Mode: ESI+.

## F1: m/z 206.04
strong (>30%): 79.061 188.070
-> Likely inorganic or metal-containing ion. This scan alone may not settle the call. It comes off at 545 s.

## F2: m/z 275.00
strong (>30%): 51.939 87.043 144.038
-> Likely inorganic or metal-containing ion. This scan alone may not settle the call. It comes off at 544 s.

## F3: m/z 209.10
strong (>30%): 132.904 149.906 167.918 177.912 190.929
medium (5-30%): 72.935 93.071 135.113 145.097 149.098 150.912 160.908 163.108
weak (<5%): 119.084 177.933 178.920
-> Likely inorganic or metal-containing ion. It comes off at 543 s.

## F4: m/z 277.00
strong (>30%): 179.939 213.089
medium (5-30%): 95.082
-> Likely inorganic or metal-containing ion. This scan alone may not settle the call. It comes off at 543 s.

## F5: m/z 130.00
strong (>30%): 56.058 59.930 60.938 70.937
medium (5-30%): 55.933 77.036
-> Likely inorganic or metal-containing ion. This scan alone may not settle the call. It comes off at 543 s.

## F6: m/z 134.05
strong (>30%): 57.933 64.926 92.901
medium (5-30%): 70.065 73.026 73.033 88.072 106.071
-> Likely inorganic or metal-containing ion. This scan alone may not settle the call. It comes off at 545 s.

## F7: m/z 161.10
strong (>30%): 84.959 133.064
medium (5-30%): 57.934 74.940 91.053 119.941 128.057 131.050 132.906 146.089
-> Likely inorganic or metal-containing ion. This scan alone may not settle the call. It comes off at 543 s.

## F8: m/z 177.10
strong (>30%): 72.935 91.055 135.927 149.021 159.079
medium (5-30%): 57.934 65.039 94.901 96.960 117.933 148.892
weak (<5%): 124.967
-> Likely inorganic or metal-containing ion. This scan alone may not settle the call. It comes off at 543 s.

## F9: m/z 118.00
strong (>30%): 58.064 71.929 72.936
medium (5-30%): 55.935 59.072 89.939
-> Likely inorganic or metal-containing ion. It comes off at 543 s.

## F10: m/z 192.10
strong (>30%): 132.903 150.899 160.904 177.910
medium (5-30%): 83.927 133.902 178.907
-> Likely inorganic or metal-containing ion. This scan alone may not settle the call. It comes off at 542 s.

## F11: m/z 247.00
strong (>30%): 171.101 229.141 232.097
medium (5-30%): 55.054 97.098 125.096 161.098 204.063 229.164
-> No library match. No confident formula. Low-mass fragments fit 55.054 C4H7+. It comes off at 544 s.

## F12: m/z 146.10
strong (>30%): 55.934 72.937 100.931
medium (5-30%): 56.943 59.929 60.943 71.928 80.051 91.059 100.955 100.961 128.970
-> Likely inorganic or metal-containing ion. It comes off at 542 s.

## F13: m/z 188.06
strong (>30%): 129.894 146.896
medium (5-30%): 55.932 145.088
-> Likely inorganic or metal-containing ion. This scan alone may not settle the call. It comes off at 544 s.

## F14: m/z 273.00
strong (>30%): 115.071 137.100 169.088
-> Likely inorganic or metal-containing ion. This scan alone may not settle the call. It comes off at 544 s.

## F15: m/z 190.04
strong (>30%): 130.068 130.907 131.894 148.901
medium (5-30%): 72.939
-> Likely inorganic or metal-containing ion. This scan alone may not settle the call. It comes off at 544 s.

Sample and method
Source: Mus musculus
MS platform: ABI Sciex 5600 TripleTOF
Run details: genotype: wild type; treatment: none (chow diet); material: serum; chromatography: Reversed phase; ACQUITY UPLC BEH C18 (100 x 2.1mm,1.7um)
Study: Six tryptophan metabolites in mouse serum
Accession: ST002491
